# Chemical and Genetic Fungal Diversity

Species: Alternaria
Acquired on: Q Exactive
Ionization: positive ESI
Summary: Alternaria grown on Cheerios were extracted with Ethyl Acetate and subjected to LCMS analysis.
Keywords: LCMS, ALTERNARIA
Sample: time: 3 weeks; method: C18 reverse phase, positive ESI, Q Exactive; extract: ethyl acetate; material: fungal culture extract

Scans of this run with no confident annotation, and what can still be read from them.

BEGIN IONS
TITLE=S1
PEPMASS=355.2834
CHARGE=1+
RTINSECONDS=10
55.055 79 C4H7+
57.070 328 C4H9+
67.054 445 C5H7+
69.070 320 C5H9+
71.085 231 C5H11+
79.054 187 C6H7+
81.070 999 C6H9+
83.085 337 C6H11+
85.101 139 C6H13+
91.057 612
93.070 199 C7H9+
95.085 961 C7H11+
97.065 177 C6H9O+
97.101 328 C7H13+
99.080 87 C6H11O+
107.085 322 C8H11+
109.101 556 C8H13+
119.086 155 C9H11+
121.101 408 C9H13+
123.117 394 C9H15+
133.101 245 C10H13+
135.117 323 C10H15+
137.132 161 C10H17+
147.117 78 C11H15+
149.132 254 C11H17+
151.148 151 C11H19+
153.054 205 C8H9O3+
161.132 238 C12H17+
163.148 224 C12H19+
175.148 177 C13H19+
214.107 156
245.226 717 C18H29+
263.237 795 C18H31O+ (loss of C3H8O3)
285.010 256
337.096 76
337.272 330 C21H37O3+ (loss of H2O)
END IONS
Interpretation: Likely formula C21H38O4 ([M+H]+, ion C21H39O4+). Estimated probability 0.96.

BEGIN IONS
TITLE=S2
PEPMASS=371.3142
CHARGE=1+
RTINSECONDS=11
55.054 102 C4H7+
57.070 208 C4H9+
69.070 57 C5H9+
71.085 306 C5H11+
73.047 140
81.070 45 C6H9+
83.049 92 C5H7O+
91.057 759
95.085 62 C7H11+
97.101 106 C7H13+
101.060 529 C5H9O2+
111.044 427 C6H7O2+
123.080 50 C8H11O+
129.054 812 C6H9O3+
147.065 999 C6H11O4+
268.979 66
285.009 361
286.010 56
299.062 48
303.019 72
355.069 182
356.071 53
END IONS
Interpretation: Tentatively Di(2-ethylhexyl) adipate, CCCCC(CC)COC(=O)CCCCC(=O)OCC(CC)CCCC (C22H42O4, [M+H]+). Estimated probability 0.62.
Candidates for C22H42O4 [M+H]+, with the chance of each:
- Di(2-ethylhexyl) adipate, CCCCC(CC)COC(=O)CCCCC(=O)OCC(CC)CCCC: 0.62
- Dioctyl adipate, CCCCCCCCOC(=O)CCCCC(=O)OCCCCCCCC: 0.07
- none of these: 0.31

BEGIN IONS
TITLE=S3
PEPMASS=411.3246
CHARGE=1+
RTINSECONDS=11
55.055 86 C4H7+
57.070 191 C4H9+
67.054 88 C5H7+
69.070 729 C5H9+
81.070 219 C6H9+
83.085 338 C6H11+
85.065 103 C5H9O+
95.085 227 C7H11+
97.065 207 C6H9O+
105.033 603 C7H5O+
105.070 96 C8H9+
107.085 154 C8H11+
109.064 206 C7H9O+
109.101 193 C8H13+
119.085 116 C9H11+
121.101 112 C9H13+
123.117 105 C9H15+
143.085 104 C11H11+
145.101 95 C11H13+
147.117 121 C11H15+
149.132 94 C11H17+
161.132 102 C12H17+
170.117 142
182.117 621
191.106 114 C12H15O2+
196.097 115
196.133 97
199.147 84 C15H19+
213.163 146 C16H21+
214.107 999
224.164 88
251.180 84 C19H23+
269.190 189 C19H25O+
381.086 150
394.274 253
411.320 327
END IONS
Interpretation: Composition C28H43O2+; not identified further. This scan alone may not settle the call. Estimated probability 0.92.

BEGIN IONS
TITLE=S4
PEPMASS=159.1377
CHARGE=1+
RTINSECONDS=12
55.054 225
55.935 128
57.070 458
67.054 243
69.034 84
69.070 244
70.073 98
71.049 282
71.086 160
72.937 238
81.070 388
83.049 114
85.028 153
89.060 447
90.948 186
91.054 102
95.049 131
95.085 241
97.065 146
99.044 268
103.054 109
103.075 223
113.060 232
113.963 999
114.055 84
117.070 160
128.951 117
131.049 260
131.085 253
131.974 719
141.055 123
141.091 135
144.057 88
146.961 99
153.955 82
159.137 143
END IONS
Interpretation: Likely formula C9H18O2 ([M+H]+, ion C9H19O2+).

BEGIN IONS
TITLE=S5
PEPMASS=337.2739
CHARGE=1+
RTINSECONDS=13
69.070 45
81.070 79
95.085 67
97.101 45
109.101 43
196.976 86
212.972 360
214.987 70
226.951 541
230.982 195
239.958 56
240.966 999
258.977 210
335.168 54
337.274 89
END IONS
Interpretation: Ion formula probably C21H37O3+. This scan alone may not settle the call. Much of the strong signal is not assigned to this ion.

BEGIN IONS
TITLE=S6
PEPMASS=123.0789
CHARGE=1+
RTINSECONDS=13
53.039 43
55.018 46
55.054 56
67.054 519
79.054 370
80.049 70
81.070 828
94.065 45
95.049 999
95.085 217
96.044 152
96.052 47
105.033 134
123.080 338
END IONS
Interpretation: Fragments with one fitting formula: 95.085 C7H11+, 95.049 C6H7O+, 81.070 C6H9+, 80.049 C5H6N+, 79.054 C6H7+, 67.054 C5H7+, 55.054 C4H7+. No confident formula. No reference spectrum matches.

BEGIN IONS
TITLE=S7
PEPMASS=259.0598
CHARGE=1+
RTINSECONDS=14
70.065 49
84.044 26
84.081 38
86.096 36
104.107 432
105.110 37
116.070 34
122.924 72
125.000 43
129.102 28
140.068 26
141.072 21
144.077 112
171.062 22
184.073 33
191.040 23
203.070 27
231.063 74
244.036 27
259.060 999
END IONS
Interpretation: Fragments with one fitting formula: 144.077 C5H10N3O2+, 116.070 C5H10NO2+, 104.107 C5H14NO+, 84.081 C5H10N+, 84.044 C4H6NO+, 70.065 C4H8N+. Often a marker: 104.107 (choline); isomers are possible. No confident formula. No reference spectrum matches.

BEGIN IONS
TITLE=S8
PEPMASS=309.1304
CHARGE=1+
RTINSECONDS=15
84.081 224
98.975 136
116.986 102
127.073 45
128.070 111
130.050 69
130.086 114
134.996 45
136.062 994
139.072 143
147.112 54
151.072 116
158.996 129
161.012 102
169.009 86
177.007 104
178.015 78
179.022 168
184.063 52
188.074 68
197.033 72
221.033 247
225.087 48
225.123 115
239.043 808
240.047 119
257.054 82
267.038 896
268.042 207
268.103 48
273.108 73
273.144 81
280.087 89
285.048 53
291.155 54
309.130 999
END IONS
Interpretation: Likely NECA, CCNC(=O)C1OC(n2cnc3c(N)ncnc32)C(O)C1O or a close isomer (C12H16N6O4, [M+H]+).

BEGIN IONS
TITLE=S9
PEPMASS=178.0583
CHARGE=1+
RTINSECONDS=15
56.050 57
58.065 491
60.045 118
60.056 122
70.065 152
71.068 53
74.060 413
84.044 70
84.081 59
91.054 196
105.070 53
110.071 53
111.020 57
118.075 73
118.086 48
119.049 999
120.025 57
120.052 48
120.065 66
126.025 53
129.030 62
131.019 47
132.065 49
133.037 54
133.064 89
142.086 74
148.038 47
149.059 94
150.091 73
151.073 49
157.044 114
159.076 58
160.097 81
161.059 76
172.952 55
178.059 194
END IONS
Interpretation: Composition C6H9N3NaO2+; not identified further. Another ion of the same compound would help confirm this.

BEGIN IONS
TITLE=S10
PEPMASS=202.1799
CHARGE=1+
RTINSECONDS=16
62.060 121 C2H8NO+
85.065 17 C5H9O+
102.091 337 C5H12NO+
123.117 17 C9H15+ (loss of C2H9NO2)
129.030 18
139.072 21
146.117 15 C7H16NO2+ (loss of C4H8)
156.036 24
171.041 22
193.054 24
202.180 999 C11H24NO2+ (precursor)
END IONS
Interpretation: [M+H]+ of C11H23NO2; a weak lead is 4-Hydroxy-1-(2-hydroxyethyl)-2,2,6,6-tetramethylpiperidine, CC1(C)CC(O)CC(C)(C)N1CCO or something close to it. This scan alone may not settle the call. Estimated probability 0.69.
Candidates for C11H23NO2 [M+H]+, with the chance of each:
- 4-Hydroxy-1-(2-hydroxyethyl)-2,2,6,6-tetramethylpiperidine, CC1(C)CC(O)CC(C)(C)N1CCO: 0.46
- none of these: 0.54

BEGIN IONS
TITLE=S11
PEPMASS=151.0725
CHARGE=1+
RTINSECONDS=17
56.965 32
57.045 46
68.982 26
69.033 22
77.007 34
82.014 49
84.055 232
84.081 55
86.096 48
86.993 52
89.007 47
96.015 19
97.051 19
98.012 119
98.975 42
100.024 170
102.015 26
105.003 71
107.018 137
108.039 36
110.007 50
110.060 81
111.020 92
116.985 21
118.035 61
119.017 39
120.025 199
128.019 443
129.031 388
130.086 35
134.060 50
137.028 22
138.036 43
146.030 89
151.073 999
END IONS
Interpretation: Fragments with one fitting formula: 110.060 C6H8NO+, 84.081 C5H10N+, 84.055 C3H6N3+, 69.033 C4H5O+, 57.045 C2H5N2+. No confident formula. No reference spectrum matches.

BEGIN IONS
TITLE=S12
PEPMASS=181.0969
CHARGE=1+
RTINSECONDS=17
55.054 309 C4H7+
59.049 53 C3H7O+
69.033 46 C4H5O+
81.045 354 C4H5N2+
83.049 207 C5H7O+ (loss of C4H6N2O)
101.060 999 C5H9O2+ (loss of C4H4N2)
119.049 41 C8H7O+ (loss of CH6N2O)
123.044 80 C7H7O2+ (loss of C2H6N2)
136.076 263 C8H10NO+ (loss of CH3NO)
147.044 45
159.013 149
165.054 133
181.097 263 C9H13N2O2+ (precursor)
END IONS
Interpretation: Ion formula probably C9H13N2O2+. Estimated probability 0.80.

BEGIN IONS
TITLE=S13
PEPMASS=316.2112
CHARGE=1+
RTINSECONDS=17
84.081 37 C5H10N+
85.065 45 C5H9O+
102.091 78 C5H12NO+
115.039 32 C5H7O3+
116.107 44 C6H14NO+
118.086 135 C5H12NO2+
123.117 64 C9H15+
159.065 152 C7H11O4+
176.091 217 C7H14NO4+
184.063 53
214.962 38
216.123 739 C10H18NO4+
217.126 47
274.980 47
275.034 50
316.211 999 C16H30NO5+ (precursor)
END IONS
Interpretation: Tentatively COC(=O)CCC(=O)OCCN1C(C)(C)CC(O)CC1(C)C (C16H29NO5, [M+H]+). Estimated probability 0.63.
Candidates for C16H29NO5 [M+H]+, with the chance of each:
- COC(=O)CCC(=O)OCCN1C(C)(C)CC(O)CC1(C)C: 0.63
- C=C(CC(=O)OC)OOCCN1C(C)(C)CC(O)CC1(C)C: 0.06
- COC(=O)CCC(=O)OCCN1C(C)(C)CCC(O)C1(C)C: 0.03
- none of these: 0.28

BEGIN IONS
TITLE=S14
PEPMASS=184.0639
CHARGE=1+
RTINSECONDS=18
57.034 67 C3H5O+
61.029 66 C2H5O2+
69.033 543 C4H5O+
70.037 53
83.049 143 C5H7O+
84.960 47
85.028 118 C4H5O2+ (loss of CH9NO2S)
86.096 38 C5H12N+ (loss of H2O4S)
87.044 60 C4H7O2+ (loss of CH7NO2S)
99.044 93 C5H7O2+ (loss of H7NO2S)
102.091 85 C5H12NO+ (loss of H2O3S)
104.107 939 C5H14NO+ (loss of SO3)
111.044 96
125.059 115
129.054 77
139.075 148
147.065 54
151.072 519
152.077 50
153.088 55
161.009 56
166.049 174
166.086 42
167.069 76
184.063 999 C5H14NO4S+ (precursor)
END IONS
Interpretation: Tentatively choline sulfate, C[N+](C)(C)CCOS(=O)(=O)[O-] (C5H13NO4S, [M+H]+). This scan alone may not settle the call. Estimated probability 0.66.
Candidates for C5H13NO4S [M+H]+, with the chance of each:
- choline sulfate, C[N+](C)(C)CCOS(=O)(=O)[O-]: 0.66
- none of these: 0.34

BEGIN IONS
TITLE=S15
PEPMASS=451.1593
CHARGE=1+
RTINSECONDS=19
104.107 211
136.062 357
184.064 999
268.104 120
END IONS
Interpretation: Fragments with one fitting formula: 136.062 C5H6N5+, 104.107 C5H14NO+. Often a marker: 136.062 (protonated adenine), 104.107 (choline); isomers are possible. No confident formula. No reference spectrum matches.

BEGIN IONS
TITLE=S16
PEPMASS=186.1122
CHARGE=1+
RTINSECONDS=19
57.070 705 C4H9+
67.054 128 C5H7+
69.033 49 C4H5O+
70.065 196 C4H8N+
79.054 48 C6H7+
81.070 186 C6H9+
84.044 69 C4H6NO+
85.028 365 C4H5O2+
85.065 76 C5H9O+
88.968 54
93.070 58 C7H9+ (loss of C2H7NO3)
95.085 43 C7H11+ (loss of C2H5NO3)
102.055 570 C4H8NO2+ (loss of C5H8O)
102.091 632 C5H12NO+ (loss of C4H4O2)
104.107 119 C5H14NO+ (loss of C4H2O2)
109.101 153 C8H13+ (loss of CH3NO3)
115.954 59
116.070 999 C5H10NO2+ (loss of C4H6O)
121.101 141
123.080 50 C8H11O+ (loss of CH5NO2)
123.117 49
126.055 72 C6H8NO2+ (loss of C3H8O)
128.070 54 C6H10NO2+ (loss of C3H6O)
128.950 338
132.957 60
133.964 100
138.055 96 C7H8NO2+ (loss of C2H8O)
139.073 52
140.070 72 C7H10NO2+ (loss of C2H6O)
144.065 49 C6H10NO3+ (loss of C3H6)
144.997 93
146.961 338
150.967 47
162.966 123
167.106 69
173.117 46
END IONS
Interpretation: Likely formula C9H15NO3 ([M+H]+, ion C9H16NO3+). Estimated probability 0.76.
Candidates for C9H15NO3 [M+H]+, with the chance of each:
- CC(=O)CC(=O)NC(=O)CC(C)C (in silico): 0.07
- 2-methyl-N-(3-oxobutanoyl)butanamide, CCC(C)C(=O)NC(=O)CC(C)=O: 0.06
- N-(3-oxobutanoyl)pentanamide, CCCCC(=O)NC(=O)CC(C)=O: 0.04
- none of these: 0.83
